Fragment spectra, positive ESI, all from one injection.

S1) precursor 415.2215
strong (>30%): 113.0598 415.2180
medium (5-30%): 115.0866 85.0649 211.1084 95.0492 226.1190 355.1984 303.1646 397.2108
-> Fragments with one fitting formula: 115.0866 C5H11N2O+, 113.0598 C6H9O2+, 95.0492 C6H7O+, 85.0649 C5H9O+. Candidate ion formulas, none certain: C21H32N2NaO5+ (score 0.15, explains 95%). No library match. Retention 1.5 min.

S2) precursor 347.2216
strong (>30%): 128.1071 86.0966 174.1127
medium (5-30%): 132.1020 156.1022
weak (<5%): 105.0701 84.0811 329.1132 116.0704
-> Fragments with one fitting formula: 156.1022 C8H14NO2+, 132.1020 C6H14NO2+, 128.1071 C7H14NO+, 86.0966 C5H12N+. Formula: undetermined. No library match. Retention 1.9 min.

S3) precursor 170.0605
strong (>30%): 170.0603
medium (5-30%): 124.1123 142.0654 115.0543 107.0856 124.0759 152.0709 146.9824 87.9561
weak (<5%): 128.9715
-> Ion formula probably C11H8NO+. Retention 1.1 min.

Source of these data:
Source: Bacillus subtilis
MS platform: Q Exactive
Preparation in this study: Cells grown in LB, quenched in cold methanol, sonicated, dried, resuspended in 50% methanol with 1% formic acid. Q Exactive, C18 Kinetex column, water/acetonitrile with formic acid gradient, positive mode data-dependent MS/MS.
Data set: Bacillus-Fungus interaction IV
